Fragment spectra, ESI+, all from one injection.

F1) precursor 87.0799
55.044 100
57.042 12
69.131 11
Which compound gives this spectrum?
Ion formula probably C5H11O+. A better scan would help confirm this. Much of the strong signal is not assigned to this ion. It comes off at 12.1 min.

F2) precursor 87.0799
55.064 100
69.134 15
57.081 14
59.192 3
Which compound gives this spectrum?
Ion formula probably C5H11O+. A better scan would help confirm this. Much of the strong signal is not assigned to this ion. It comes off at 12.1 min.

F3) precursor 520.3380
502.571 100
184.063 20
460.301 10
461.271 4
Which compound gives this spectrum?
Ion formula probably C26H51NO7P+. A better scan would help confirm this. Much of the strong signal is not assigned to this ion. It comes off at 12.3 min.

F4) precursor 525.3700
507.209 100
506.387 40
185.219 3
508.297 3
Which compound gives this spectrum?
Ion formula probably C26H55NO7P+. What was isolated is the M+1 isotope of that ion. It comes off at 12.8 min.

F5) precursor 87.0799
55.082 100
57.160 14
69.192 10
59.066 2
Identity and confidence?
Ion formula probably C5H11O+. A better scan would help confirm this. Much of the strong signal is not assigned to this ion. It comes off at 13.1 min.

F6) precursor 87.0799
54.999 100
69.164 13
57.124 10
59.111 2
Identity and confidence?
Ion formula probably C5H11O+. A better scan would help confirm this. Much of the strong signal is not assigned to this ion. It comes off at 13.1 min.

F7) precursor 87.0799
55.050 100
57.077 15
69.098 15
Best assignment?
Ion formula probably C5H11O+. A better scan would help confirm this. Much of the strong signal is not assigned to this ion. It comes off at 13.2 min.

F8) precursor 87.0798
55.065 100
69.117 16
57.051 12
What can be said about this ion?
Ion formula probably C5H11O+. A better scan would help confirm this. Much of the strong signal is not assigned to this ion. It comes off at 13.2 min.

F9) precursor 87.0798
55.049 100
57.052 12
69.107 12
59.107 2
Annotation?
Composition C5H11O+; not identified further. A better scan would help confirm this. Much of the strong signal is not assigned to this ion. It comes off at 13.3 min.

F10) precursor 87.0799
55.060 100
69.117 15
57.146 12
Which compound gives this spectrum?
Composition C5H11O+; not identified further. A better scan would help confirm this. Much of the strong signal is not assigned to this ion. It comes off at 13.3 min.

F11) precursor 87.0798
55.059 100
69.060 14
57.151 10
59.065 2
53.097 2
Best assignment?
Ion formula probably C5H11O+. A better scan would help confirm this. Much of the strong signal is not assigned to this ion. It comes off at 13.3 min.

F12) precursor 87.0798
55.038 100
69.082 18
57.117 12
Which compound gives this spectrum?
Ion formula probably C5H11O+. A better scan would help confirm this. Much of the strong signal is not assigned to this ion. It comes off at 13.3 min.

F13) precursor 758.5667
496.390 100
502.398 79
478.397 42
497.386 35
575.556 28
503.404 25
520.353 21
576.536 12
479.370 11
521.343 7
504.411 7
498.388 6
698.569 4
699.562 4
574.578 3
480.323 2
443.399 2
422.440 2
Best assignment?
Ion formula probably C42H81NO8P+. A better scan would help confirm this. Estimated probability 0.74. It comes off at 13.4 min.
Annotated peaks: m/z 576.536 C37H70NO3+; m/z 575.556 C35H76O3P+; m/z 502.398 C28H57NO4P+; m/z 496.390 C29H55NO3P+

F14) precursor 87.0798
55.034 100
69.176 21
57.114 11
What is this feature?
Ion formula probably C5H11O+. A better scan would help confirm this. Much of the strong signal is not assigned to this ion. It comes off at 13.4 min.

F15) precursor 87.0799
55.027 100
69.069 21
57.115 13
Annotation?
Ion formula probably C5H11O+. A better scan would help confirm this. Much of the strong signal is not assigned to this ion. It comes off at 13.4 min.

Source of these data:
Species: Homo sapiens
Mass spectrometer: LTQ Orbitrap Velos (Thermo Scientific)
Material: maternal plasma
Project: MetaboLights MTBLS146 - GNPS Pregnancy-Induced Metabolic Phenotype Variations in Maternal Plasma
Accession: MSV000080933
